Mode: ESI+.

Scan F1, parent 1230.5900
155.0704 <100.0%> <C8H11O3+>; 141.0545 <18.7%> <C7H9O3+>; 99.0440 <18.1%> <C5H7O2+>; 199.0967 <13.4%> <C10H15O4+>
111.0442 <12.0%> <C6H7O2+>; 125.0597 <11.5%> <C7H9O2+>; 81.0336 <11.3%> <C5H5O+>; 173.0814 <11.1%> <C8H13O4+>
109.0285 <6.5%> <C6H5O2+>; 95.0492 <5.6%> <C6H7O+>
-> Tentative composition C59H92NO26+. RT 5.7 min.

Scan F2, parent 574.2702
155.0702 <100.0%> <C8H11O3+>; 141.0549 <23.5%> <C7H9O3+>; 99.0442 <23.4%> <C5H7O2+>; 95.0492 <19.3%> <C6H7O+>
173.0810 <17.9%> <C8H13O4+>; 81.0336 <13.3%> <C5H5O+>; 85.0285 <12.5%> <C4H5O2+>; 159.0661 <11.8%> <C7H11O4+>
109.0286 <10.8%> <C6H5O2+>; 113.0600 <10.4%> <C6H9O2+>
-> C23H44NO15+; most likely C23H40O15 as [M+NH4]+. No structure assigned. RT 5.7 min.

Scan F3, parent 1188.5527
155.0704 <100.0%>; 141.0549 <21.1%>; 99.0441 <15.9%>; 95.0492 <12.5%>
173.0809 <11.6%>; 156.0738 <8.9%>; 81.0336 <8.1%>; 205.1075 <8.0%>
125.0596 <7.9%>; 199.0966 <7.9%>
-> Fragments with one fitting formula: 155.0704 C8H11O3+, 141.0549 C7H9O3+, 125.0596 C7H9O2+, 99.0441 C5H7O2+, 95.0492 C6H7O+, 81.0336 C5H5O+. No formula scored well. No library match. RT 5.7 min.

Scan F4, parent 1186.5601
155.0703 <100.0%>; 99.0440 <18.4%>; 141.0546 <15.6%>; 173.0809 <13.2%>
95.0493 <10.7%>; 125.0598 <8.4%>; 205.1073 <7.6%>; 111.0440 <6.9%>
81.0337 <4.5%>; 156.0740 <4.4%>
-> Fragments with one fitting formula: 155.0703 C8H11O3+, 141.0546 C7H9O3+, 125.0598 C7H9O2+, 111.0440 C6H7O2+, 99.0440 C5H7O2+, 95.0493 C6H7O+. No formula scored well. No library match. RT 5.7 min.

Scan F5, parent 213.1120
141.0547 <100.0%> <C7H9O3+ (C4H8O lost)>; 73.0651 <78.6%> <C4H9O+>; 213.1123 <62.4%> <precursor>; 139.0390 <52.0%> <C7H7O3+ (C4H10O lost)>
109.0284 <20.3%> <C6H5O2+>; 97.0649 <16.7%> <C6H9O+>; 124.0518 <14.1%> <C7H8O2+•>; 81.0337 <13.3%> <C5H5O+>
125.0598 <9.8%> <C7H9O2+ (C4H8O2 lost)>; 149.9405 <7.9%>
-> C11H17O4+; most likely C11H16O4 as [M+H]+. No structure assigned. RT 5.8 min.

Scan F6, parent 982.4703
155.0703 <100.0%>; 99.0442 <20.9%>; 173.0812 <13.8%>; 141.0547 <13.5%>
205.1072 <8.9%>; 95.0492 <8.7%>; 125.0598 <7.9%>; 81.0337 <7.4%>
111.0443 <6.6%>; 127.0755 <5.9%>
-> Fragments with one fitting formula: 155.0703 C8H11O3+, 141.0547 C7H9O3+, 127.0755 C7H11O2+, 125.0598 C7H9O2+, 111.0443 C6H7O2+, 99.0442 C5H7O2+, 95.0492 C6H7O+, 81.0337 C5H5O+. No formula scored well. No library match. RT 5.8 min.

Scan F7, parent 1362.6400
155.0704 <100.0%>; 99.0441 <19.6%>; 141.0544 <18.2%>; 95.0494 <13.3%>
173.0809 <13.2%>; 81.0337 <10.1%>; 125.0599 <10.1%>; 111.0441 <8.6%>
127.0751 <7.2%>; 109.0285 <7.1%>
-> Fragments with one fitting formula: 155.0704 C8H11O3+, 125.0599 C7H9O2+, 111.0441 C6H7O2+, 109.0285 C6H5O2+, 99.0441 C5H7O2+, 95.0494 C6H7O+, 81.0337 C5H5O+. No formula scored well. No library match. RT 5.8 min.

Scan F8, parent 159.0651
117.9595 <100.0%>; 69.0338 <75.9%> <C4H5O+ (C3H6O3 lost)>; 99.0441 <69.3%> <C5H7O2+ (C2H4O2 lost)>; 81.0337 <54.8%> <C5H5O+ (C2H6O3 lost)>
159.0655 <50.3%> <precursor>; 85.0286 <46.8%> <C4H5O2+ (C3H6O2 lost)>; 127.0390 <38.3%> <C6H7O3+ (CH4O lost)>; 76.9332 <37.6%>
109.0284 <29.8%> <C6H5O2+ (CH6O2 lost)>; 71.0494 <28.2%> <C4H7O+ (C3H4O3 lost)>
-> C7H11O4+; most likely C7H10O4 as [M+H]+. No structure assigned. RT 5.8 min.

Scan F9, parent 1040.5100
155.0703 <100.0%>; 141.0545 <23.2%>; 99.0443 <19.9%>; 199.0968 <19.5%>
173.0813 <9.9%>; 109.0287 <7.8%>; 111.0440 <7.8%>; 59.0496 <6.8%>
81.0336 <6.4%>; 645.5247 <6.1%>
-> Fragments with one fitting formula: 155.0703 C8H11O3+, 141.0545 C7H9O3+, 111.0440 C6H7O2+, 109.0287 C6H5O2+, 99.0443 C5H7O2+, 81.0336 C5H5O+, 59.0496 C3H7O+. No formula scored well. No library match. RT 5.8 min.

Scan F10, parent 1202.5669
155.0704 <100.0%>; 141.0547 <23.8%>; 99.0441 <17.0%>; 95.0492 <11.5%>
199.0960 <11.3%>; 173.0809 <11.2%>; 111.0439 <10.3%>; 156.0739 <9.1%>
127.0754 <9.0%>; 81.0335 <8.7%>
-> Fragments with one fitting formula: 155.0704 C8H11O3+, 141.0547 C7H9O3+, 127.0754 C7H11O2+, 111.0439 C6H7O2+, 99.0441 C5H7O2+, 95.0492 C6H7O+, 81.0335 C5H5O+. No formula scored well. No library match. RT 5.8 min.

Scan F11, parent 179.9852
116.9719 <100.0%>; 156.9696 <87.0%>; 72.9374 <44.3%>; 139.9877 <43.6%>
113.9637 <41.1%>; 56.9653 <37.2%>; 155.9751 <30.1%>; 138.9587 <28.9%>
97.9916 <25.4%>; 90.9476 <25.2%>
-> Likely inorganic or metal-containing ion. RT 5.8 min.

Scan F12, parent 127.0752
127.0753 <100.0%> <precursor>; 95.0491 <51.8%> <C6H7O+ (CH4O lost)>; 81.0337 <16.5%> <C5H5O+ (C2H6O lost)>; 97.0648 <14.2%> <C6H9O+ (CH2O lost)>
67.0546 <8.5%> <C5H7+ (C2H4O2 lost)>; 112.0518 <3.9%>; 84.9598 <3.1%>; 71.0495 <3.1%> <C4H7O+ (C3H4O lost)>
109.0284 <2.7%>; 65.0390 <2.4%> <C5H5+ (C2H6O2 lost)>
-> C7H11O2+; most likely C7H10O2 as [M+H]+. No structure assigned. RT 5.8 min.

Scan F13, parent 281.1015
133.0648 <100.0%> <C9H9O+>; 139.0390 <29.4%> <C7H7O3+>; 281.1013 <13.6%> <precursor>; 109.0287 <13.3%> <C6H5O2+>
95.0492 <8.7%> <C6H7O+>; 95.0856 <8.6%> <C7H11+>; 141.0549 <8.2%> <C7H9O3+>; 151.0754 <7.9%> <C9H11O2+>
107.0856 <7.8%> <C8H11+>; 57.0703 <7.1%> <C4H9+>
-> Tentative composition C14H17O6+. This ion alone may not settle the call. RT 5.8 min.

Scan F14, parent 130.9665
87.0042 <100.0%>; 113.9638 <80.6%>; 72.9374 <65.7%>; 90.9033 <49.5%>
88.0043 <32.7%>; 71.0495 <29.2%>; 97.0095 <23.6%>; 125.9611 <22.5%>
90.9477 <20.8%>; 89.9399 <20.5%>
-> Probably not a sample metabolite as such: iron adduct ion, FeC2H5NO2+. RT 5.8 min.

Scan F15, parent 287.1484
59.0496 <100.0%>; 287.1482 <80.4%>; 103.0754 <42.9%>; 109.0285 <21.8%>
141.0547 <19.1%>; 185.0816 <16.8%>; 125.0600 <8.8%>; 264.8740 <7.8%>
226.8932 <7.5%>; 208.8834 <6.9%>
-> Tentative formulas, best first: C14H23O6+, score 0.88. The first would be C14H22O6 as [M+H]+. Assuming C14H23O6+: assigned ions: 185.0816 C9H13O4+, 141.0547 C7H9O3+, 125.0600 C7H9O2+, 109.0285 C6H5O2+, 103.0754 C5H11O2+, 59.0496 C3H7O+. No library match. RT 5.8 min.

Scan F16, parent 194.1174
194.1175 <100.0%> <precursor>; 135.0441 <69.3%> <C8H7O2+ (C3H9N lost)>; 58.0656 <20.5%> <C3H8N+>; 111.9685 <9.8%>
107.0492 <6.7%> <C7H7O+ (C4H9NO lost)>; 95.0854 <6.2%> <C7H11+ (C4H5NO2 lost)>; 129.9791 <5.7%>; 109.1010 <3.2%> <C8H13+ (C3H3NO2 lost)>
81.0700 <2.9%> <C6H9+>; 58.9609 <2.6%>
-> Tentatively (4-carboxyphenyl)methyl-trimethylazanium, C[N+](C)(C)Cc1ccc(C(=O)O)cc1 (C11H16NO2, [M]+). RT 5.8 min.
Ranked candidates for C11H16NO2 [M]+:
  (4-carboxyphenyl)methyl-trimethylazanium, C[N+](C)(C)Cc1ccc(C(=O)O)cc1: 56%
  (3-carboxyphenyl)methyl-trimethylazanium, C[N+](C)(C)Cc1cccc(C(=O)O)c1: 6%
  none of these: 38%

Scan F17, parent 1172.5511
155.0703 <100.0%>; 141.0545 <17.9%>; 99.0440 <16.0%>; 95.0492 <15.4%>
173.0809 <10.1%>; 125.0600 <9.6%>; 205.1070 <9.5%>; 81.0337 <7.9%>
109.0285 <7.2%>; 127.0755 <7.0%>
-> Fragments with one fitting formula: 155.0703 C8H11O3+, 141.0545 C7H9O3+, 127.0755 C7H11O2+, 125.0600 C7H9O2+, 109.0285 C6H5O2+, 99.0440 C5H7O2+, 95.0492 C6H7O+, 81.0337 C5H5O+. No formula scored well. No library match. RT 5.8 min.

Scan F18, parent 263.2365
263.2368 <100.0%> <precursor>; 245.2262 <69.1%> <C18H29+ (H2O lost)>; 95.0856 <58.5%> <C7H11+>; 81.0700 <54.5%> <C6H9+>
109.1012 <42.8%> <C8H13+>; 67.0546 <32.1%> <C5H7+>; 133.1013 <28.3%> <C10H13+>; 147.1167 <27.8%> <C11H15+>
121.1014 <27.1%> <C9H13+>; 135.1166 <24.4%> <C10H15+>
-> Ion formula C18H31O+; adduct and structure open. Likely class: Fatty Acyls. RT 5.8 min.

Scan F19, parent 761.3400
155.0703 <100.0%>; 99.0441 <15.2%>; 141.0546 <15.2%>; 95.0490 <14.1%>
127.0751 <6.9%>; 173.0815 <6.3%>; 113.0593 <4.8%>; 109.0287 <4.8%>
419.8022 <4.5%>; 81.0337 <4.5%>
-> Fragments with one fitting formula: 155.0703 C8H11O3+, 141.0546 C7H9O3+, 99.0441 C5H7O2+, 95.0490 C6H7O+. No formula scored well. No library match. RT 5.8 min.

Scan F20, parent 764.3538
155.0704 <100.0%> <C8H11O3+>; 141.0546 <20.2%> <C7H9O3+>; 95.0491 <15.9%> <C6H7O+>; 99.0443 <13.7%> <C5H7O2+>
173.0803 <12.6%> <C8H13O4+>; 159.0654 <8.3%> <C7H11O4+>; 109.0289 <5.3%> <C6H5O2+>; 113.0598 <4.9%> <C6H9O2+>
81.0335 <4.7%> <C5H5O+>; 125.0595 <4.6%> <C7H9O2+>
-> C31H58NO20+; most likely C31H54O20 as [M+NH4]+. No structure assigned. RT 5.9 min.

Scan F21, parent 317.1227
141.0543 <100.0%> <C7H9O3+>; 81.0337 <91.6%> <C5H5O+>; 271.2057 <83.1%>; 99.0440 <76.1%> <C5H7O2+>
127.0393 <62.9%> <C6H7O3+>; 111.0439 <62.2%> <C6H7O2+>; 163.1117 <61.2%> <C11H15O+>; 109.0283 <60.8%> <C6H5O2+>
85.0283 <57.9%> <C4H5O2+>; 317.1238 <56.8%> <precursor>
-> Tentative composition C14H21O8+. RT 5.9 min.

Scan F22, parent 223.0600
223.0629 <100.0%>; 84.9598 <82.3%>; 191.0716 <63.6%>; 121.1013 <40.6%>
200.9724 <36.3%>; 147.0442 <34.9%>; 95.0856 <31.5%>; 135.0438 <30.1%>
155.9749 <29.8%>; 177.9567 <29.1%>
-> No formula scored well. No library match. RT 5.9 min.

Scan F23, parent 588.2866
155.0703 <100.0%> <C8H11O3+>; 141.0550 <16.2%> <C7H9O3+>; 99.0443 <15.3%> <C5H7O2+>; 95.0491 <11.5%> <C6H7O+>
173.0811 <10.2%> <C8H13O4+>; 81.0337 <10.1%> <C5H5O+>; 109.0288 <9.1%> <C6H5O2+>; 125.0598 <5.3%> <C7H9O2+>
111.0437 <5.3%> <C6H7O2+>; 113.0597 <4.6%> <C6H9O2+>
-> Tentative composition C24H46NO15+. RT 5.9 min.

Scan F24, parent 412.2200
155.0703 <100.0%> <C8H11O3+>; 173.0811 <44.4%> <C8H13O4+>; 81.0336 <35.2%> <C5H5O+>; 99.0441 <30.7%> <C5H7O2+>
111.0442 <29.5%> <C6H7O2+>; 141.0544 <15.3%> <C7H9O3+>; 95.0493 <12.1%> <C6H7O+>; 87.0443 <11.8%> <C4H7O2+>
127.0757 <11.4%> <C7H11O2+>; 75.0445 <10.9%> <C3H7O2+>
-> C17H34NO10+; most likely C17H30O10 as [M+NH4]+. No structure assigned. RT 5.9 min.

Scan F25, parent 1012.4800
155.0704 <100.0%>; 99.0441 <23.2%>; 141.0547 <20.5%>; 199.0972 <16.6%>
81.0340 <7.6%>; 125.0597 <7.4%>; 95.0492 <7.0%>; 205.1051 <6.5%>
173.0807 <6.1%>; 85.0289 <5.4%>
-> Fragments with one fitting formula: 155.0704 C8H11O3+, 141.0547 C7H9O3+, 125.0597 C7H9O2+, 99.0441 C5H7O2+, 95.0492 C6H7O+, 85.0289 C4H5O2+, 81.0340 C5H5O+. No formula scored well. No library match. RT 5.9 min.

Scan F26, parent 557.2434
155.0702 <100.0%> <C8H11O3+>; 99.0440 <32.1%> <C5H7O2+>; 95.0493 <23.4%> <C6H7O+>; 141.0545 <20.0%> <C7H9O3+>
85.0286 <13.1%> <C4H5O2+>; 159.0654 <7.9%> <C7H11O4+>; 81.0336 <7.3%> <C5H5O+>; 127.0754 <6.2%> <C7H11O2+>
113.0600 <5.7%> <C6H9O2+>; 75.0444 <5.6%> <C3H7O2+>
-> C23H41O15+; most likely C23H40O15 as [M+H]+. No structure assigned. RT 5.9 min.

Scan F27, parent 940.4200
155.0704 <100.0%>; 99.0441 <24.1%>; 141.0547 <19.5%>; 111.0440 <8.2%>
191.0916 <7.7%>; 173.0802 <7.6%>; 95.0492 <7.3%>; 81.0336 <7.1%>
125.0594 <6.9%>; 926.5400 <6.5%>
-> Fragments with one fitting formula: 155.0704 C8H11O3+, 141.0547 C7H9O3+, 111.0440 C6H7O2+, 99.0441 C5H7O2+, 95.0492 C6H7O+, 81.0336 C5H5O+. No formula scored well. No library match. RT 5.9 min.

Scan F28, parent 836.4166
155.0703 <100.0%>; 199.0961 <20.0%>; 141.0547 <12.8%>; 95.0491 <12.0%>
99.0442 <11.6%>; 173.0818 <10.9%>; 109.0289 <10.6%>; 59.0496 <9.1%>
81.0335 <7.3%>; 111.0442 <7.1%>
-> Fragments with one fitting formula: 155.0703 C8H11O3+, 141.0547 C7H9O3+, 111.0442 C6H7O2+, 109.0289 C6H5O2+, 99.0442 C5H7O2+, 95.0491 C6H7O+, 81.0335 C5H5O+, 59.0496 C3H7O+. No formula scored well. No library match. RT 5.9 min.

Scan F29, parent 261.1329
59.0496 <100.0%> <C3H7O+>; 141.0546 <52.6%> <C7H9O3+>; 185.0812 <35.0%> <C9H13O4+ (C3H8O2 lost)>; 103.0754 <34.9%> <C5H11O2+>
84.9598 <30.4%>; 81.0337 <26.3%> <C5H5O+>; 111.0442 <22.1%> <C6H7O2+>; 261.1328 <18.7%> <precursor>
113.0596 <17.6%> <C6H9O2+>; 109.0287 <16.9%> <C6H5O2+>
-> Tentative composition C12H21O6+. RT 5.9 min.

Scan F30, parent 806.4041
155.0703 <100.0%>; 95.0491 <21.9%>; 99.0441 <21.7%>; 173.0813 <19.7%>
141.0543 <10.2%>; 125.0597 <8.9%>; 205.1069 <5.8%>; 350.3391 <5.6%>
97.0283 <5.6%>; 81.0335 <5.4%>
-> Fragments with one fitting formula: 155.0703 C8H11O3+, 125.0597 C7H9O2+, 99.0441 C5H7O2+, 97.0283 C5H5O2+, 95.0491 C6H7O+, 81.0335 C5H5O+. No formula scored well. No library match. RT 5.9 min.

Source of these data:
Source: Homo sapiens
Mass spectrometer: Q Exactive
This injection: material: saliva; extract: 80% methanol; time: 16:00 h
Title: SEED - Saliva Dataset
MassIVE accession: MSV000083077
